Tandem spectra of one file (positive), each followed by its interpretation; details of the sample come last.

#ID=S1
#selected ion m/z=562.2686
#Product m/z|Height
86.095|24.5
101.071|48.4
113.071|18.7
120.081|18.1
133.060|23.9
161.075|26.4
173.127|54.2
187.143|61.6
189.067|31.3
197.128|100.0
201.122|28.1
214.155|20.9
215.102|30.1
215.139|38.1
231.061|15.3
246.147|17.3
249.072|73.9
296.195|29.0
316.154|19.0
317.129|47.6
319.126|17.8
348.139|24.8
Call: Ion C23H40N5O11+, likely [M+H]+ of C23H39N5O11; structure open. A better scan would help confirm this. Confidence 0.91. RT = 2.5 min.
Peak formulas, by exact mass: 317.129 C8H21N4O9+ | 316.154 C13H22N3O6+ | 231.061 C8H11N2O6+ | 215.139 C10H19N2O3+ | 215.102 C9H15N2O4+ | 214.155 C10H20N3O2+ | 201.122 C9H17N2O3+ | 197.128 C10H17N2O2+ | 189.067 C10H9N2O2+ | 187.143 C9H19N2O2+ | 173.127 C8H17N2O2+ | 120.081 C8H10N+ | 113.071 C5H9N2O+ | 101.071 C4H9N2O+ | 86.095 C5H12N+

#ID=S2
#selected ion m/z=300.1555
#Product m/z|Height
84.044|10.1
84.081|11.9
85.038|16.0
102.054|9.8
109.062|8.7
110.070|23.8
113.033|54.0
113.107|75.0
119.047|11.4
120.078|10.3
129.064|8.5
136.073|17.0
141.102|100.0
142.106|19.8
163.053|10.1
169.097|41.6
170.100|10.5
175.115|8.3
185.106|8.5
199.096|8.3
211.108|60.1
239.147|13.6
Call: Tentative formulas, best first: C13H22N3O5+ (score 0.35, explains 92%). By mass alone: 113.107 C6H13N2+, 102.054 C4H8NO2+, 85.038 C3H5N2O+, 84.081 C5H10N+. RT = 2.6 min

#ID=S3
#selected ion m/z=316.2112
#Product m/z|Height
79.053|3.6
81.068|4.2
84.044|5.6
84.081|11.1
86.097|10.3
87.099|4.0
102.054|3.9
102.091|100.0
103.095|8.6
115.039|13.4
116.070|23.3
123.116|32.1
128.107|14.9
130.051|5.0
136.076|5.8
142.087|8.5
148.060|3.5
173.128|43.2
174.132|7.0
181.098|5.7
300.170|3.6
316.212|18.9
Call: Best ion formula, uncertain: C16H30NO5+. A better scan would help confirm this. Confidence 0.71. RT = 2.6 min.
Ranked candidates for C16H29NO5 [M+H]+: 0.27 COC(=O)CCC(=O)OCCN1C(C)(C)CC(O)CC1(C)C | 0.05 C=C(CC(=O)OC)OOCCN1C(C)(C)CC(O)CC1(C)C | 0.04 COC(=O)CCC(=O)OCCN1C(C)(C)CCC(O)C1(C)C | 0.64 none of these
Peak formulas, by exact mass: 316.212 precursor | 142.087 C7H12NO2+ | 136.076 C8H10NO+ | 130.051 C5H8NO3+ | 128.107 C7H14NO+ | 123.116 C9H15+ | 116.070 C5H10NO2+ | 115.039 C5H7O3+ | 102.091 C5H12NO+ | 86.097 C5H12N+ | 84.081 C5H10N+ | 84.044 C4H6NO+ | 81.068 C6H9+

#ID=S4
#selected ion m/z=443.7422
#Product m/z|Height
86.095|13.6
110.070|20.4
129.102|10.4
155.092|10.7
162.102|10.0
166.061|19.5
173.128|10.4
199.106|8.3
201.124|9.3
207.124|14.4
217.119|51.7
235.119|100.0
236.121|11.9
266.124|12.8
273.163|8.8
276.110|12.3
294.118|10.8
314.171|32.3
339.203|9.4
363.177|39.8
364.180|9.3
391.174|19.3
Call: By mass alone: 86.095 C5H12N+. RT = 2.8 min

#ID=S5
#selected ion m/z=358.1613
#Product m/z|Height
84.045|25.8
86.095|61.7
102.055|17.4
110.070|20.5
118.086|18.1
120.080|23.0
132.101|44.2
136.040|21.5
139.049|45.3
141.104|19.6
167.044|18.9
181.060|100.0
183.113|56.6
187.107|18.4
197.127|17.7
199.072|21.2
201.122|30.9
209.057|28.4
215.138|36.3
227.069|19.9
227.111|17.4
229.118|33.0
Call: Best ion formula, uncertain: C15H24N3O7+. Confidence 0.76. RT = 2.8 min.
Peak formulas, by exact mass: 229.118 C10H17N2O4+ | 227.111 C8H19O7+ | 215.138 C10H19N2O3+ | 209.057 C9H9N2O4+ | 201.122 C9H17N2O3+ | 199.072 C8H11N2O4+ | 197.127 C10H17N2O2+ | 187.107 C8H15N2O3+ | 183.113 C9H15N2O2+ | 181.060 C8H9N2O3+ | 167.044 C7H7N2O3+ | 141.104 C7H13N2O+ | 139.049 C6H7N2O2+ | 136.040 C7H6NO2+ | 132.101 C6H14NO2+ | 120.080 C8H10N+ | 118.086 C5H12NO2+ | 110.070 C5H8N3+ | 102.055 C4H8NO2+ | 86.095 C5H12N+ | 84.045 C4H6NO+

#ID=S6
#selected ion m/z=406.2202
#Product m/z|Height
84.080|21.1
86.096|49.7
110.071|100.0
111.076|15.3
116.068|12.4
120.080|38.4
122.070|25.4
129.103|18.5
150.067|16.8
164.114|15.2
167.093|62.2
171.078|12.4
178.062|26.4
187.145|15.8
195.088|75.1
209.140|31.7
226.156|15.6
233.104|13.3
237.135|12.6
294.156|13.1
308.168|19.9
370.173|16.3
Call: Precursor loses C6H12O6 to 226.156. By mass alone: 86.096 C5H12N+, 84.080 C5H10N+. Possible markers: 86.096 (leucine or isoleucine immonium), 84.080 (lysine or pipecolate immonium). RT = 2.9 min

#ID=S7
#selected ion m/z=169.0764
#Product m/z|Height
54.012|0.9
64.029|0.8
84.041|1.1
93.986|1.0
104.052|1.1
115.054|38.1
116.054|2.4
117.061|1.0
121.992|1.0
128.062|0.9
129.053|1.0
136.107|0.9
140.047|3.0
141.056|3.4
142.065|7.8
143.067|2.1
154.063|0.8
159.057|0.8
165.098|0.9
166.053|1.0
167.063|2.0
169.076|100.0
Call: Ion C11H9N2+, likely [M+H]+ of C11H8N2; structure open. A better scan would help confirm this. Confidence 0.84. RT = 2.9 min.
Peak formulas, by exact mass: 169.076 precursor | 142.065 C10H8N+ loss of HCN | 115.054 C9H7+ loss of C2H2N2

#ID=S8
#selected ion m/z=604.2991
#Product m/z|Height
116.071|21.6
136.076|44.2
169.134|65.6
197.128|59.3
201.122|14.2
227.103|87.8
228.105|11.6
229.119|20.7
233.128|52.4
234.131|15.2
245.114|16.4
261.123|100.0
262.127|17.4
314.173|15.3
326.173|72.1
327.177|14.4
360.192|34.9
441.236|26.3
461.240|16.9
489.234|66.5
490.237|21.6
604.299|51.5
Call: Likely beta-casochemotide-1, CC(C)C(NC(=O)C1CCCN1C(=O)C(N)Cc1ccc(O)cc1)C(=O)NC(CCC(=O)O)C(=O)N1CCCC1C(=O)O or a close isomer (C29H41N5O9, [M+H]+). Likely class: Polypeptides. Confidence 0.73. RT = 3.0 min.
Ranked candidates for C29H41N5O9 [M+H]+: 0.73 beta-casochemotide-1, CC(C)C(NC(=O)C1CCCN1C(=O)C(N)Cc1ccc(O)cc1)C(=O)NC(CCC(=O)O)C(=O)N1CCCC1C(=O)O | 0.27 none of these
Peak formulas, by exact mass: 604.299 precursor | 489.234 C24H33N4O7+ | 261.123 C14H17N2O3+ | 245.114 C10H17N2O5+ | 233.128 C13H17N2O2+ | 229.119 C10H17N2O4+ | 227.103 C10H15N2O4+ | 201.122 C9H17N2O3+ | 197.128 C10H17N2O2+ | 169.134 C9H17N2O+ | 136.076 C8H10NO+ | 116.071 C5H10NO2+

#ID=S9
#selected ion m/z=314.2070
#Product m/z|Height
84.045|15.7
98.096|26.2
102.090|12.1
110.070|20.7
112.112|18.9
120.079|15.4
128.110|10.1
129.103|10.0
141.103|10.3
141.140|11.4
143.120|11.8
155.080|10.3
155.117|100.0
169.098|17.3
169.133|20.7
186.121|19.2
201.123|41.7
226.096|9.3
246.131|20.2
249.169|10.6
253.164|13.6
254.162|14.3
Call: Composition C15H28N3O4+; not identified further. A better scan would help confirm this. Confidence 0.97. RT = 3.1 min.
Peak formulas, by exact mass: 201.123 C9H17N2O3+ | 169.133 C9H17N2O+ | 169.098 C8H13N2O2+ | 155.117 C8H15N2O+ | 155.080 C7H11N2O2+ | 141.140 C8H17N2+ | 141.103 C7H13N2O+ | 129.103 C6H13N2O+ | 120.079 C8H10N+ | 112.112 C7H14N+ | 110.070 C5H8N3+ | 102.090 C5H12NO+ | 98.096 C6H12N+ | 84.045 C4H6NO+

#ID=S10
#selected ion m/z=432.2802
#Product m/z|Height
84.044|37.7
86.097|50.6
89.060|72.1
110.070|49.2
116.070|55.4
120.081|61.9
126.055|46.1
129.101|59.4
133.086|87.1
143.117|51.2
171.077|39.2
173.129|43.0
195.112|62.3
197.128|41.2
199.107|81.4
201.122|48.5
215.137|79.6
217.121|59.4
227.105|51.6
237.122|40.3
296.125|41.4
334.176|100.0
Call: Composition C18H42NO10+; not identified further. A better scan would help confirm this. Some main peaks are unassigned, so the spectrum may be mixed. RT = 3.1 min

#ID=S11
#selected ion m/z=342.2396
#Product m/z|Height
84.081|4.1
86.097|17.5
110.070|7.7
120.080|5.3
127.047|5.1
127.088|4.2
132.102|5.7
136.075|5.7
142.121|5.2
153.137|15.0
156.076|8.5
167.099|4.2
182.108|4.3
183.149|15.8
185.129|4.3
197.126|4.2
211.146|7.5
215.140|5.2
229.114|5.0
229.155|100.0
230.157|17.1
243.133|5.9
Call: Tentatively diprotin A, CCC(C)C(N)C(=O)N1CCCC1C(=O)NC(C(=O)O)C(C)CC or a related isomer (C17H31N3O4, [M+H]+). Confidence 0.54. RT = 3.1 min.
Ranked candidates for C17H31N3O4 [M+H]+: 0.15 diprotin A, CCC(C)C(N)C(=O)N1CCCC1C(=O)NC(C(=O)O)C(C)CC | 0.85 none of these
Peak formulas, by exact mass: 243.133 C11H19N2O4+ loss of C6H13N | 229.155 C11H21N2O3+ | 215.140 C10H19N2O3+ | 185.129 C9H17N2O2+ | 183.149 C10H19N2O+ | 156.076 C6H10N3O2+ | 153.137 C9H17N2+ | 142.121 C8H16NO+ | 136.075 C8H10NO+ | 132.102 C6H14NO2+ | 127.088 C6H11N2O+ | 120.080 C8H10N+ | 110.070 C5H8N3+ | 86.097 C5H12N+ | 84.081 C5H10N+

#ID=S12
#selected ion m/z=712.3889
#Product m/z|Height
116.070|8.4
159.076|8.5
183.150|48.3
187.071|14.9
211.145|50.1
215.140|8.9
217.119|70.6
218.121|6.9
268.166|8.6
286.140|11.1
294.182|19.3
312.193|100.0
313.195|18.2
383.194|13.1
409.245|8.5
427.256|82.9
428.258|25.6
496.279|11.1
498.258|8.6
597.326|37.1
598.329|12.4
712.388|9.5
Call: Best ion formula, uncertain: C32H54N7O11+. Confidence 0.59. RT = 3.2 min.
Peak formulas, by exact mass: 712.388 precursor | 268.166 C13H22N3O3+ | 215.140 C10H19N2O3+ | 211.145 C11H19N2O2+ | 183.150 C10H19N2O+ | 159.076 C6H11N2O3+ | 116.070 C5H10NO2+

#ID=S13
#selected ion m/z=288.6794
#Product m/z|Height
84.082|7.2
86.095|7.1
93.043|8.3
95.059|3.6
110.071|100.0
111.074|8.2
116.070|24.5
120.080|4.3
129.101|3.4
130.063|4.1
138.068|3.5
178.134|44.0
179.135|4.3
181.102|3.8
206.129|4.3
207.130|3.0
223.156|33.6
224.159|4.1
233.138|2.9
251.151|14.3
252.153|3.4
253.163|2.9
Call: By mass alone: 86.095 C5H12N+, 84.082 C5H10N+. RT = 3.2 min

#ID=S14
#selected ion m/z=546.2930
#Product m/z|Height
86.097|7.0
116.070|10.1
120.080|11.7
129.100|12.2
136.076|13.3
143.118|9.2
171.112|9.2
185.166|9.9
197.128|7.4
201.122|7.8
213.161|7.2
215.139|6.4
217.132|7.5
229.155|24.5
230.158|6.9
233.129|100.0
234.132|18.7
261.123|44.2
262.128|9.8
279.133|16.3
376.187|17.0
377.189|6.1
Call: Tentatively CC(N)C(=O)NC(C(=O)N1CCCC1C(=O)NC(Cc1ccc(O)cc1)C(=O)N1CCCC1C(=O)O)C(C)C or a related isomer (C27H39N5O7, [M+H]+). Confidence 0.59. RT = 3.2 min.
Ranked candidates for C27H39N5O7 [M+H]+: 0.59 CC(N)C(=O)NC(C(=O)N1CCCC1C(=O)NC(Cc1ccc(O)cc1)C(=O)N1CCCC1C(=O)O)C(C)C | 0.41 none of these
Peak formulas, by exact mass: 261.123 C14H17N2O3+ | 233.129 C13H17N2O2+ | 229.155 C11H21N2O3+ | 215.139 C10H19N2O3+ | 213.161 C11H21N2O2+ | 201.122 C9H17N2O3+ | 197.128 C10H17N2O2+ | 185.166 C10H21N2O+ | 171.112 C8H15N2O2+ | 143.118 C7H15N2O+ | 136.076 C8H10NO+ | 120.080 C8H10N+ | 116.070 C5H10NO2+ | 86.097 C5H12N+

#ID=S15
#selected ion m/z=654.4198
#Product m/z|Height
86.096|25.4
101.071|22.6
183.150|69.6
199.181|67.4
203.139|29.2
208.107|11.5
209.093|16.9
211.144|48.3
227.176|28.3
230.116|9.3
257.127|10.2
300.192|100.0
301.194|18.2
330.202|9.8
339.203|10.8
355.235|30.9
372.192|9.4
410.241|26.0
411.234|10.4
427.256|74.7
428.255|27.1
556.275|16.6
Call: Best ion formula, uncertain: C28H62NO15+. The selected precursor is its M+2 isotope peak. RT = 3.3 min

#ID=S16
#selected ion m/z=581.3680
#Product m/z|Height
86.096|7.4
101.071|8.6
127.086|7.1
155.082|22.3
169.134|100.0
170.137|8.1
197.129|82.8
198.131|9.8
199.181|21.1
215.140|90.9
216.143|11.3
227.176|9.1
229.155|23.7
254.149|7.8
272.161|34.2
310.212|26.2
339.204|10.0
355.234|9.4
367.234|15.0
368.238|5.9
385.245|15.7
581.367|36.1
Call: Tentatively CC(C)CC(NC(=O)C(NC(=O)C1CCCN1)C(C)C)C(=O)NCC(=O)N1CCCC1C(=O)NC(C(=O)O)C(C)C or a related isomer (C28H48N6O7, [M+H]+). Likely class: Polypeptides. Confidence 0.50. RT = 3.4 min.
Ranked candidates for C28H48N6O7 [M+H]+: 0.19 CC(C)CC(NC(=O)C(NC(=O)C1CCCN1)C(C)C)C(=O)NCC(=O)N1CCCC1C(=O)NC(C(=O)O)C(C)C | 0.81 none of these
Peak formulas, by exact mass: 581.367 precursor | 339.204 C16H27N4O4+ | 272.161 C12H22N3O4+ | 254.149 C12H20N3O3+ | 229.155 C11H21N2O3+ | 227.176 C12H23N2O2+ | 215.140 C10H19N2O3+ | 199.181 C11H23N2O+ | 197.129 C10H17N2O2+ | 169.134 C9H17N2O+ | 155.082 C7H11N2O2+ | 127.086 C6H11N2O+ | 101.071 C4H9N2O+ | 86.096 C5H12N+

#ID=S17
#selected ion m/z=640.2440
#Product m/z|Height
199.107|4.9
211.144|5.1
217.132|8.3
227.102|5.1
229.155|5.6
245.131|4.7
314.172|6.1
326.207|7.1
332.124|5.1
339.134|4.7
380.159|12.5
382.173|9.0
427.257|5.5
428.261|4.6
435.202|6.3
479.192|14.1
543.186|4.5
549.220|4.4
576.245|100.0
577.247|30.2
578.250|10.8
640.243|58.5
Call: Ion C29H39N5NaO8S+, likely [M+Na]+ of C29H39N5O8S; structure open. RT = 3.4 min

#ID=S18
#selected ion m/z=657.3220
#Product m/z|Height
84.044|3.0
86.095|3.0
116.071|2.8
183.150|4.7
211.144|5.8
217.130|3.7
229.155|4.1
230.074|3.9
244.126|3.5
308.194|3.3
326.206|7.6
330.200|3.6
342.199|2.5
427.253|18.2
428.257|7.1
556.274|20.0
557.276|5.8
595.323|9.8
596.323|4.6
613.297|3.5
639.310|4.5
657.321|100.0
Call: Tentative formulas, best first: C31H49N2O13+ (score 0.12, explains 100%). Precursor loses H2O to 639.310. By mass alone: 116.071 C5H10NO2+, 86.095 C5H12N+. RT = 3.5 min

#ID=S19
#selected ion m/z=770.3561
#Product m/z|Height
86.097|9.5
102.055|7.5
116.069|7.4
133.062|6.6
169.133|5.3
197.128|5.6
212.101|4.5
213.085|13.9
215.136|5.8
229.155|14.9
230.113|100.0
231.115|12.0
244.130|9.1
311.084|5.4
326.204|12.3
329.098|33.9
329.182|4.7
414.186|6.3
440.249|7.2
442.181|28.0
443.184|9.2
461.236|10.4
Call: By mass alone: 116.069 C5H10NO2+, 102.055 C4H8NO2+, 86.097 C5H12N+. RT = 3.5 min

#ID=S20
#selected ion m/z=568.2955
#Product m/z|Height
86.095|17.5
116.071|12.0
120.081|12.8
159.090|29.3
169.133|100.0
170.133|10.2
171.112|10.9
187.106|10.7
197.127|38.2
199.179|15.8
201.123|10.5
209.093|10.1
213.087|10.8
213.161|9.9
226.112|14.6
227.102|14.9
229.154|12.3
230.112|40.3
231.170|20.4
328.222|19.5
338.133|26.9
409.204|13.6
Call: Ion C26H42N5O9+, likely [M+H]+ of C26H41N5O9; structure open. A better scan would help confirm this. Confidence 0.75. RT = 3.5 min.
Peak formulas, by exact mass: 231.170 C11H23N2O3+ | 229.154 C11H21N2O3+ | 227.102 C10H15N2O4+ | 226.112 C5H16N5O5+ | 213.161 C11H21N2O2+ | 213.087 C9H13N2O4+ | 209.093 C10H13N2O3+ | 201.123 C9H17N2O3+ | 171.112 C8H15N2O2+ | 169.133 C9H17N2O+ | 120.081 C8H10N+ | 116.071 C5H10NO2+ | 86.095 C5H12N+

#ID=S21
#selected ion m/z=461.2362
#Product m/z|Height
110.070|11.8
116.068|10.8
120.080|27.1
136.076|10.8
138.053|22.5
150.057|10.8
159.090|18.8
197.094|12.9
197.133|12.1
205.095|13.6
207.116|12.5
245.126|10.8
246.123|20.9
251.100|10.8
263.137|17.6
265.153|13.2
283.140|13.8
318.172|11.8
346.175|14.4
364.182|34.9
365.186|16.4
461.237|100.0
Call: Ion C21H34N4NaO6+, likely [M+Na]+ of C21H34N4O6; structure open. A better scan would help confirm this. Confidence 0.88. RT = 3.5 min.
Peak formulas, by exact mass: 461.237 precursor | 364.182 C16H27N3NaO5+ loss of C5H7NO | 318.172 C18H24NO4+ | 197.133 C15H17+ | 136.076 C8H10NO+ | 120.080 C8H10N+

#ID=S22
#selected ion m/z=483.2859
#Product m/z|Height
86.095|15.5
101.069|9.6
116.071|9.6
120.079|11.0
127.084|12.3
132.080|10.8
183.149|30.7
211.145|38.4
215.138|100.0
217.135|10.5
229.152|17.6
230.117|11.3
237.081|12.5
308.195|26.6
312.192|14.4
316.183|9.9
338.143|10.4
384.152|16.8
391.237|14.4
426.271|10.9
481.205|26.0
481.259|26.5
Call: By mass alone: 116.071 C5H10NO2+, 86.095 C5H12N+. Possible markers: 86.095 (leucine or isoleucine immonium). RT = 3.5 min

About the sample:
Source given for the study: environmental samples
Instrument: maXis
Preparation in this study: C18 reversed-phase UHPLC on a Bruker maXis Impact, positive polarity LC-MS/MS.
Setting: cave
Material: bacterial isolate
Study: Cave Bacteria Metabolic Profiling
Keywords: Cave Bacteria
Accession: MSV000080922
